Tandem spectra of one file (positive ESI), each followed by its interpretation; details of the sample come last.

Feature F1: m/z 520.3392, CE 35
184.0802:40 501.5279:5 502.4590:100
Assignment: Ion formula probably C26H51NO7P+. This scan alone may not settle the call. Much of the strong signal is not assigned to this ion. The spectrum may be mixed. Eluted at 5080 s.

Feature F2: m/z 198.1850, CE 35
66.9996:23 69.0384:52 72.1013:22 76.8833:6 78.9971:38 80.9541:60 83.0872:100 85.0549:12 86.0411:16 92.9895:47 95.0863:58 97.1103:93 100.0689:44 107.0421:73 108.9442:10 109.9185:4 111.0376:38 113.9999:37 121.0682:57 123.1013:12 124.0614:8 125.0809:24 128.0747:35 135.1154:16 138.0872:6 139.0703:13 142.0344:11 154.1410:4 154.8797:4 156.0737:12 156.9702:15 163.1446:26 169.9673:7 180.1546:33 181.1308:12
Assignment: Ion formula probably C12H24NO+. Much of the strong signal is not assigned to this ion. Eluted at 5080 s.

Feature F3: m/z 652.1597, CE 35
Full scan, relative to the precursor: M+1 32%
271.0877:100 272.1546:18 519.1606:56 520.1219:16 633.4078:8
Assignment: Ion formula probably C29H31O17+. The selected precursor is its M+1 isotope peak. Eluted at 5081 s.

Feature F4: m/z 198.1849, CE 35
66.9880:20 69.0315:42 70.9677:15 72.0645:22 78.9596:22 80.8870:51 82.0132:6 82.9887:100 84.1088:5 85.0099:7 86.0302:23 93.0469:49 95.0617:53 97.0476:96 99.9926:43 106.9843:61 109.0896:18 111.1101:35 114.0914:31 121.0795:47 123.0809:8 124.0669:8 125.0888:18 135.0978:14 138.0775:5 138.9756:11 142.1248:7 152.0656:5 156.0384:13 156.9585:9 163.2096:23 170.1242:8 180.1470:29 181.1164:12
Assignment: Ion formula probably C12H24NO+. Much of the strong signal is not assigned to this ion. Eluted at 5084 s.

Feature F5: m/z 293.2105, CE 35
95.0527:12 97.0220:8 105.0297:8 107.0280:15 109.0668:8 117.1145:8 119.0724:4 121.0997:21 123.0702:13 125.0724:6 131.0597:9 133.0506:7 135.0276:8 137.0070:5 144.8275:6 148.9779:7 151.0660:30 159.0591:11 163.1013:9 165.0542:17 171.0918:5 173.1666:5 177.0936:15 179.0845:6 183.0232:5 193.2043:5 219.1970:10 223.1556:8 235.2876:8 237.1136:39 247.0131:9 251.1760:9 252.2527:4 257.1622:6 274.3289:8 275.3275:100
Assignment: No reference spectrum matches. No confident formula. Eluted at 5086 s.

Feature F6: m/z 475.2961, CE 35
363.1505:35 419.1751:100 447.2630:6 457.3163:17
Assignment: Ion formula probably C28H44O4P+. This scan alone may not settle the call. Much of the strong signal is not assigned to this ion. Eluted at 5087 s.

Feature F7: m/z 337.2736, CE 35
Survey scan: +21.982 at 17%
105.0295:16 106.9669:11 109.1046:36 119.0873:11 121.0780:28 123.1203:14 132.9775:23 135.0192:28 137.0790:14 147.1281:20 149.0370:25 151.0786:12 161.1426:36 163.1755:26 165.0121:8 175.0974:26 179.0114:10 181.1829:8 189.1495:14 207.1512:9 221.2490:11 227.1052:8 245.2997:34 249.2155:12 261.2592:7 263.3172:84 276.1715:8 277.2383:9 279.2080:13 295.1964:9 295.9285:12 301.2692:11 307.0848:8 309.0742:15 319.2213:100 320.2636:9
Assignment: Ion formula probably C21H37O3+. Much of the strong signal is not assigned to this ion. Eluted at 5089 s.

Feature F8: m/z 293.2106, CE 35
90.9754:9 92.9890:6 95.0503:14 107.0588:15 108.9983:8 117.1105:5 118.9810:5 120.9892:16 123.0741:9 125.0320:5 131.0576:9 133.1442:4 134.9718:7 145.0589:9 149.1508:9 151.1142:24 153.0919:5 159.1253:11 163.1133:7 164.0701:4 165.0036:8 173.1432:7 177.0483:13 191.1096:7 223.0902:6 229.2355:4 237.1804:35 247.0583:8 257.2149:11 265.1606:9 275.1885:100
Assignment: Ion formula probably C18H29O3+. This spectrum alone may not be enough to confirm it. Much of the strong signal is not assigned to this ion. Eluted at 5090 s.

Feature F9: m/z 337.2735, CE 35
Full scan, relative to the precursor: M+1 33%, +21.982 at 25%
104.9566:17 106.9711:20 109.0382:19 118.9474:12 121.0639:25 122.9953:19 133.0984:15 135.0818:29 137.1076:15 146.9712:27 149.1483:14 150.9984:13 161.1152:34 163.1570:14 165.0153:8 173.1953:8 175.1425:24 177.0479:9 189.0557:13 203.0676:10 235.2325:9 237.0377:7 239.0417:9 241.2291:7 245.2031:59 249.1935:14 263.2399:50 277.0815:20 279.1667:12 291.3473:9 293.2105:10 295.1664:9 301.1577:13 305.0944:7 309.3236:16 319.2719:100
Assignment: Ion formula probably C21H37O3+. This scan alone may not settle the call. Much of the strong signal is not assigned to this ion. Eluted at 5091 s.

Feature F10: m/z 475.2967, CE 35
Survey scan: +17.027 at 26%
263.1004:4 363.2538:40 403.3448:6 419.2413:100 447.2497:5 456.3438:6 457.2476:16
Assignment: C28H44O4P+; most likely C28H43O4P as [M+H]+. No structure assigned. Much of the strong signal is not assigned to this ion. Eluted at 5091 s.

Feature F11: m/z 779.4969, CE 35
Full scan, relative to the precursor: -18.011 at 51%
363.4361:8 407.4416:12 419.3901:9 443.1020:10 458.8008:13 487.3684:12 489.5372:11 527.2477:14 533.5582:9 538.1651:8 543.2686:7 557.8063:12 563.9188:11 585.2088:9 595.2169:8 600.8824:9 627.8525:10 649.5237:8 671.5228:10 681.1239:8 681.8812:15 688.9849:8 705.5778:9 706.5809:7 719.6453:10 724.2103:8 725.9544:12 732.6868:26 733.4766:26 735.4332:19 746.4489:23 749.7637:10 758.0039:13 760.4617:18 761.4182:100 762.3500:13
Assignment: Ion formula probably C42H77KO8P+. Another ion of the same compound would help confirm this. Much of the strong signal is not assigned to this ion. Eluted at 5104 s.

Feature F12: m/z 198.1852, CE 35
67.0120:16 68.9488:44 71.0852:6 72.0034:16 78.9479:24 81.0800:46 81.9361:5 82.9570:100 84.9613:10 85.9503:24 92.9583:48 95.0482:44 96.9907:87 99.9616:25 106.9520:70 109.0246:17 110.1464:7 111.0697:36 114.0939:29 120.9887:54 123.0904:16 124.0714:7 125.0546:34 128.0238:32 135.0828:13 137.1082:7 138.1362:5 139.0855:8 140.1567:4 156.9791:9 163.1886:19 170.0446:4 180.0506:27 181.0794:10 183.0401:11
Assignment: Ion formula probably C12H24NO+. Much of the strong signal is not assigned to this ion. Eluted at 5134 s.

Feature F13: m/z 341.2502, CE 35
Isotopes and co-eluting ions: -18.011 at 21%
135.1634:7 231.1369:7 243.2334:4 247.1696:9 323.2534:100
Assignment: Ion formula probably C20H37O2S+. This scan alone may not settle the call. Much of the strong signal is not assigned to this ion. Eluted at 5137 s.

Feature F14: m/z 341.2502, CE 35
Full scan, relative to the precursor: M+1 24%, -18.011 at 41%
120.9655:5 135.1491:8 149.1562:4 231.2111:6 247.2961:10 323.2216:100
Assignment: Ion formula probably C20H37O2S+. This scan alone may not settle the call. Much of the strong signal is not assigned to this ion. Eluted at 5139 s.

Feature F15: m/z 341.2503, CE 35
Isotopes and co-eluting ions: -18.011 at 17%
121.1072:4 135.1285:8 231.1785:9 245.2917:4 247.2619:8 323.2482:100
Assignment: Ion formula probably C20H37O2S+. This scan alone may not settle the call. Much of the strong signal is not assigned to this ion. Eluted at 5141 s.

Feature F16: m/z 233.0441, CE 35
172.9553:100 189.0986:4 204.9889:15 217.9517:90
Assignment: Likely inorganic or metal-containing ion. Eluted at 5145 s.

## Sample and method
Listed for the study as a whole: Petroselinum crispum, blank sample
Acquired on: LTQ-FT (Thermo Fisher Scientific)
Sample metadata: tissue: shoot; treatment: cultivation shelf grown; organism: Petroselinum crispum; cultivar: Paramount
Dataset: LC-MS analysis of parsley
Accession: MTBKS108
